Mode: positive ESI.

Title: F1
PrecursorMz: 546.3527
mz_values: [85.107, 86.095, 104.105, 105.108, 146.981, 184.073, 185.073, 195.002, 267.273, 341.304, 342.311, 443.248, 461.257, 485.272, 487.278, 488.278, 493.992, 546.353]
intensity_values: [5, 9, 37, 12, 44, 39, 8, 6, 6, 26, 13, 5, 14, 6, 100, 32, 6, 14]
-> A weak lead: LPC 18:0, C26H54NO7P, [M+Na]+. Estimated probability 0.51. RT 4.2 min.
Annotated peaks: m/z 546.353 C26H54NNaO7P+ precursor; m/z 487.278 C23H45NaO7P+; m/z 341.304 C21H41O3+; m/z 195.002 C3H9NaO6P+; m/z 146.981 C2H5NaO4P+; m/z 86.095 C5H12N+

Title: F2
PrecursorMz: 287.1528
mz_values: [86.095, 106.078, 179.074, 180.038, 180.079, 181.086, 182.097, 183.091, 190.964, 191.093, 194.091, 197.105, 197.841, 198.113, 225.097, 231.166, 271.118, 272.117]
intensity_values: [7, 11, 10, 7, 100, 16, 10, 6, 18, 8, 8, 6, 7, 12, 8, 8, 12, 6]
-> Tentative composition C20H19N2+. A better scan would help confirm this. Estimated probability 0.71. RT 4.2 min.
Annotated peaks: m/z 183.091 C12H11N2+; m/z 180.079 C13H10N+; m/z 106.078 C8H10+•

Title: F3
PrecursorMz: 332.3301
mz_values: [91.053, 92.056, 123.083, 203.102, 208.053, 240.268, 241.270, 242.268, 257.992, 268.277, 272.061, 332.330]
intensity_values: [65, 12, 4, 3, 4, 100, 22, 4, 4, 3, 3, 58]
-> The ion is C23H42N+. Class: Benzene and substituted derivatives. A better scan would help confirm this. Estimated probability 0.97. RT 4.3 min.
Annotated peaks: m/z 332.330 C23H42N+ precursor; m/z 240.268 C16H34N+; m/z 91.053 C7H7+

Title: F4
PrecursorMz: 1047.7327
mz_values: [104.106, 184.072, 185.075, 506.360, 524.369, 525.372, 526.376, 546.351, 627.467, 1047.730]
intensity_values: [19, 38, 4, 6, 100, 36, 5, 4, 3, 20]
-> The ion is C52H109N2O14P2+. Some main peaks are unassigned, so the spectrum may be mixed. RT 4.3 min.

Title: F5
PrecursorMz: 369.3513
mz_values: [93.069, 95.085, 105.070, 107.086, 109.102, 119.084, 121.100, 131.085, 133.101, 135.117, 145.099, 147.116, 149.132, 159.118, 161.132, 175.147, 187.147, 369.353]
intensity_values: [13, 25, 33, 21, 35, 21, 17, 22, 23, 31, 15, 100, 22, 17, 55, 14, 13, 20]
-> [M+H-2H2O]+ of C27H48O2; a weak lead is 5beta-cholestane-3alpha,7alpha-diol, CC(C)CCCC(C)C1CCC2C3C(O)CC4CC(O)CCC4(C)C3CCC12C or something close to it. Class: Steroids and steroid derivatives. Estimated probability 0.51. RT 4.9 min.
Candidates for C27H48O2 [M+H-2H2O]+, with the chance of each: 0.13 5-beta-cholestan-3-beta,6-beta-diol, CC(C)CCCC(C)C1CCC2C3CC(O)C4CC(O)CCC4(C)C3CCC12C; 0.06 CC(C)CCCC(C)C1CCC2C3CCC4CC(O)CC(O)C4(C)C3CCC12C; 0.05 5beta-cholestane-3alpha,7alpha-diol, CC(C)CCCC(C)C1CCC2C3C(O)CC4CC(O)CCC4(C)C3CCC12C; 0.05 5alpha-Hydroxycholesterol, CC(C)CCCC(C)C1CCC2C3CCC4(O)CC(O)CCC4(C)C3CCC12C; 0.71 not listed
Annotated peaks: m/z 369.353 C27H45+ precursor; m/z 187.147 C14H19+; m/z 175.147 C13H19+; m/z 161.132 C12H17+; m/z 149.132 C11H17+; m/z 147.116 C11H15+; m/z 135.117 C10H15+; m/z 133.101 C10H13+; m/z 131.085 C10H11+; m/z 121.100 C9H13+; m/z 107.086 C8H11+; m/z 105.070 C8H9+; m/z 95.085 C7H11+; m/z 93.069 C7H9+

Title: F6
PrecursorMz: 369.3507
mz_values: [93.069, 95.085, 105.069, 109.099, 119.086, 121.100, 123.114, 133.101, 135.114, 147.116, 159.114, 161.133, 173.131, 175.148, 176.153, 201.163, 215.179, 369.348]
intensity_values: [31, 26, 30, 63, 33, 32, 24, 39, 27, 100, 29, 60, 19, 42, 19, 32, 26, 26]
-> [M+H-2H2O]+ of C27H48O2; a weak lead is 5beta-cholestane-3alpha,7alpha-diol, CC(C)CCCC(C)C1CCC2C3C(O)CC4CC(O)CCC4(C)C3CCC12C or something close to it. Class: Steroids and steroid derivatives. Estimated probability 0.51. RT 5.5 min.
Candidates for C27H48O2 [M+H-2H2O]+, with the chance of each: 0.13 5-beta-cholestan-3-beta,6-beta-diol, CC(C)CCCC(C)C1CCC2C3CC(O)C4CC(O)CCC4(C)C3CCC12C; 0.06 CC(C)CCCC(C)C1CCC2C3CCC4CC(O)CC(O)C4(C)C3CCC12C; 0.05 5beta-cholestane-3alpha,7alpha-diol, CC(C)CCCC(C)C1CCC2C3C(O)CC4CC(O)CCC4(C)C3CCC12C; 0.05 5alpha-Hydroxycholesterol, CC(C)CCCC(C)C1CCC2C3CCC4(O)CC(O)CCC4(C)C3CCC12C; 0.71 not listed
Annotated peaks: m/z 369.348 C27H45+ precursor; m/z 215.179 C16H23+; m/z 201.163 C15H21+; m/z 175.148 C13H19+; m/z 173.131 C13H17+; m/z 161.133 C12H17+; m/z 147.116 C11H15+; m/z 133.101 C10H13+; m/z 121.100 C9H13+; m/z 105.069 C8H9+; m/z 95.085 C7H11+; m/z 93.069 C7H9+

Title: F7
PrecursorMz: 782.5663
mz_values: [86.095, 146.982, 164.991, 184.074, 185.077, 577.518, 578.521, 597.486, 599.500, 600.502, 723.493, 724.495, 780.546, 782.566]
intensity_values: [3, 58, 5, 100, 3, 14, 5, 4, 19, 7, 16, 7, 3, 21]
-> The ion is C42H82NNaO8P+. Class: Glycerophospholipids. Estimated probability 1.00. RT 5.6 min.
Annotated peaks: m/z 782.566 C42H82NNaO8P+ precursor; m/z 723.493 C39H73NaO8P+; m/z 597.486 C39H65O4+; m/z 164.991 C2H7NaO5P+; m/z 146.982 C2H5NaO4P+

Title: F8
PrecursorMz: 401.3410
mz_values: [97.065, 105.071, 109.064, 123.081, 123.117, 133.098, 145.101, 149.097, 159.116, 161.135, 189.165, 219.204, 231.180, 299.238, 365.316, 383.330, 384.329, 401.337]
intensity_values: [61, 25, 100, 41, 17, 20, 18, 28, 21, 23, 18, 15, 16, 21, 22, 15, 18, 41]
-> The ion is C27H45O2+. RT 5.7 min.

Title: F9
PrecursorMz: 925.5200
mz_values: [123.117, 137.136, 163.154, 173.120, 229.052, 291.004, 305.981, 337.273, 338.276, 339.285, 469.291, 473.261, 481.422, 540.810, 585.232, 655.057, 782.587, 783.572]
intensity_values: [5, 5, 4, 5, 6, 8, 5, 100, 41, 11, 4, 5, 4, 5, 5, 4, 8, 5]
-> Likely CCCCCC=CCC=CCCCCCCCC(=O)OCC(O)COP(=O)(O)OCC(O)COP(=O)(O)OCC(O)COC(=O)CCCCCCCC=CCC=CCCCCC or a close isomer (C45H82O15P2, [M+H]+). A better scan would help confirm this. Estimated probability 0.71. RT 5.9 min.
Candidates for C45H82O15P2 [M+H]+, with the chance of each: 0.34 CCCCCC=CCC=CCCCCCCCC(=O)OCC(O)COP(=O)(O)OCC(O)COP(=O)(O)OCC(O)COC(=O)CCCCCCCC=CCC=CCCCCC; 0.05 CCC=CCC=CCC=CCCCCCCCC(=O)OCC(O)COP(=O)(O)OCC(O)COP(=O)(O)OCC(O)COC(=O)CCCCCCCC=CCCCCCCCC; 0.04 CCC=CCC=CCC=CCCCCCCCC(=O)OCC(O)COP(=O)(O)OCC(O)COP(=O)(O)OCC(O)COC(=O)CCCCCCCCCC=CCCCCCC; 0.03 CCC=CC=CC=CCCCCCCCCCC(=O)OCC(O)COP(=O)(O)OCC(O)COP(=O)(O)OCC(O)COC(=O)CCCCCCCCCC=CCCCCCC; 0.03 CCCCCC=CCC=CCC=CCCCCC(=O)OCC(O)COP(=O)(O)OCC(O)COP(=O)(O)OCC(O)COC(=O)CCCCCCCC=CCCCCCCCC; 0.51 not listed
Annotated peaks: m/z 481.422 C30H57O4+; m/z 337.273 C21H37O3+; m/z 291.004 C13H8O6P+; m/z 123.117 C9H15+

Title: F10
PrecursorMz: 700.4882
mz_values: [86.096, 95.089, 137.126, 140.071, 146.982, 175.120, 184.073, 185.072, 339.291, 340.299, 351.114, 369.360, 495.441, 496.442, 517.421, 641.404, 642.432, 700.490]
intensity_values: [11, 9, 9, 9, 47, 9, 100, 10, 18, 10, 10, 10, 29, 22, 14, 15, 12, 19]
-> Likely the lipid PC 30:3 (C38H70NO8P, [M+H]+). Estimated probability 0.76. RT 6.3 min.
Annotated peaks: m/z 700.490 C38H71NO8P+ precursor; m/z 517.421 C33H57O4+; m/z 495.441 C34H57NO+•; m/z 340.299 C24H38N+; m/z 339.291 C24H37N+•; m/z 184.073 C5H15NO4P+; m/z 140.071 C7H10NO2+; m/z 86.096 C5H12N+

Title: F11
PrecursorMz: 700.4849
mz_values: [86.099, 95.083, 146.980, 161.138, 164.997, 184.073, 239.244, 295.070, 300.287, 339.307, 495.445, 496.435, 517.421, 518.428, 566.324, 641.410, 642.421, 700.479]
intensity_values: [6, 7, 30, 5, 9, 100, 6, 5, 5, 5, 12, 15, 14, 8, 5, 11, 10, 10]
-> Tentative composition C36H72NNaO8P+. Estimated probability 0.56. RT 6.4 min.
Annotated peaks: m/z 700.479 C36H72NNaO8P+ precursor; m/z 641.410 C33H63NaO8P+; m/z 496.435 C30H58NO4+; m/z 300.287 C18H38NO2+

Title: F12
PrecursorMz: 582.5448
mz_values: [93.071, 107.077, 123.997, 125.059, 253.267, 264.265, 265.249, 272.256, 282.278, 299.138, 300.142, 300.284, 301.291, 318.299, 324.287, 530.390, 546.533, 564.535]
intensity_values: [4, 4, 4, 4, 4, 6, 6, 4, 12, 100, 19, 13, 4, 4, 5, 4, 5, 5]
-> Tentative composition C36H72NO4+. Some main peaks are unassigned, so the spectrum may be mixed. RT 6.6 min.

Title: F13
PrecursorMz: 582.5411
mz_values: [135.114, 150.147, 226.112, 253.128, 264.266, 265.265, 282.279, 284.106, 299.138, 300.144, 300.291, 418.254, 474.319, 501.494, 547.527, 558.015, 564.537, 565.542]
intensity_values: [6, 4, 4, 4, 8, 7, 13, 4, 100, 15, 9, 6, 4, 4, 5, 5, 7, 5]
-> Tentative composition C36H72NO4+. A better scan would help confirm this. Some main peaks are unassigned, so the spectrum may be mixed. RT 6.7 min.

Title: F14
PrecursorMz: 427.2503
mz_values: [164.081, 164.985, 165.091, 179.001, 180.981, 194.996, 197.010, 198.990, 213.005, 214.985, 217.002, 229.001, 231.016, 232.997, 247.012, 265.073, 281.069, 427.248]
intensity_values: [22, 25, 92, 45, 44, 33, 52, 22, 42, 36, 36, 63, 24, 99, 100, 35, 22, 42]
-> Small ions: 165.091 C10H13O2+. RT 6.8 min.

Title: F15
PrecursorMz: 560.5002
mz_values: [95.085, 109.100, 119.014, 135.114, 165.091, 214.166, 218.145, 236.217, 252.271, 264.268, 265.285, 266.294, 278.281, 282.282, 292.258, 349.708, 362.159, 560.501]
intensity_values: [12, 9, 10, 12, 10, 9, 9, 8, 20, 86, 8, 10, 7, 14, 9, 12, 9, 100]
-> A weak lead: Cer 34:1;O2, C34H67NO3, [M+Na]+. Estimated probability 0.56. RT 7.0 min.
Annotated peaks: m/z 560.501 C34H67NNaO3+ precursor; m/z 278.281 C17H37NNa+; m/z 264.268 C18H34N+; m/z 165.091 C10H13O2+; m/z 109.100 C8H13+; m/z 95.085 C7H11+

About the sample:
Source: Mus musculus
Instrument: impact
Sample: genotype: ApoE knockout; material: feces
Data set: ApoE-Knockout Mice Hypoxia Antibiotics
Tags: Fecal, Mouse, Hypoxia
Accession: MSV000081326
